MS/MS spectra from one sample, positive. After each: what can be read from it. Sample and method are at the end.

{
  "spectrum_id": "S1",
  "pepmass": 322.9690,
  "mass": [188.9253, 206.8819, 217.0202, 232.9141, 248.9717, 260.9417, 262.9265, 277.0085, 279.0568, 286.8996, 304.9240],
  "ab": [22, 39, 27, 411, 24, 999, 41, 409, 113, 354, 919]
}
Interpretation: Likely inorganic or metal-containing ion. Estimated probability 0.65. Retention time: 16.9 min. Energy setting: 35.

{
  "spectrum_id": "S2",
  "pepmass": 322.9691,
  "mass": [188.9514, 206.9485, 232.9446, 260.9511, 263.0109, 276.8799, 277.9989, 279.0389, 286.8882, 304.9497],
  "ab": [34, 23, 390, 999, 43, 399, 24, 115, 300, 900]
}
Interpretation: Likely inorganic or metal-containing ion. Estimated probability 0.65. Retention time: 16.9 min. Energy setting: 35.

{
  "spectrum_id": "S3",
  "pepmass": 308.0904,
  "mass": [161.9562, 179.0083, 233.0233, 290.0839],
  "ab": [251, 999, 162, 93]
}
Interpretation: Formula candidates: C10H18N3O6S+ (48% of fragment height). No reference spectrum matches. Retention time: 17.0 min. Energy setting: 35.

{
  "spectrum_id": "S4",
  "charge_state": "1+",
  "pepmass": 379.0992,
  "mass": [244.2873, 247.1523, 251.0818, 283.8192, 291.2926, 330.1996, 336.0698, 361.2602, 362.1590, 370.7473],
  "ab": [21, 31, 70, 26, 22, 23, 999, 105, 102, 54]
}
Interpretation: Formula candidates: C14H23N2O6S2+ (38% of fragment height). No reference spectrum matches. Retention time: 17.1 min. Energy setting: 35.

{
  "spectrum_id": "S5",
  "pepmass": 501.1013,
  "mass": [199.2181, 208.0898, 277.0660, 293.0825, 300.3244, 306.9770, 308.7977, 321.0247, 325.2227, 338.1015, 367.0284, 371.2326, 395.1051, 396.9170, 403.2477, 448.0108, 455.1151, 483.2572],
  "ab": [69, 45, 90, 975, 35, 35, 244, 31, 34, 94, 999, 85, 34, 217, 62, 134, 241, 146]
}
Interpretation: Formula candidates: C18H22N4O11P+ (49% of fragment height). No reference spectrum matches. Retention time: 17.3 min. Energy setting: 35.

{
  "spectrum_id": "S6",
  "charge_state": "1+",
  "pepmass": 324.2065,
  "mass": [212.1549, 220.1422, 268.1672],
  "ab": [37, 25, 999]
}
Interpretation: The ion is C20H26N3O+. A better scan would help confirm this. Retention time: 17.4 min. Energy setting: 35.

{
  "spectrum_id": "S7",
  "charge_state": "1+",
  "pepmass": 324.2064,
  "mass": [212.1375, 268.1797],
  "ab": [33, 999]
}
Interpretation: Tentative composition C20H26N3O+. Estimated probability 0.68. Retention time: 17.8 min. Energy setting: 35.
Fragment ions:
268.1797 C17H22N3+

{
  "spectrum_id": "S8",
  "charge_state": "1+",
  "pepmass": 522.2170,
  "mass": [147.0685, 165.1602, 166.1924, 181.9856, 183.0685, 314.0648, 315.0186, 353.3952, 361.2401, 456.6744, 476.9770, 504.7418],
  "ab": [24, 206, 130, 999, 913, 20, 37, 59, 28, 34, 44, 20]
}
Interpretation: Formula candidates: C26H38NO6P2+ (60% of fragment height). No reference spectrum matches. Retention time: 17.8 min. Energy setting: 35.

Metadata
Listed for the study as a whole: Petroselinum crispum, blank sample
MS platform: LTQ-FT (Thermo Fisher Scientific)
This injection: cultivar: Paramount; tissue: shoot; organism: Petroselinum crispum; treatment: cultivation shelf grown
Title: LC-MS analysis of parsley
Repository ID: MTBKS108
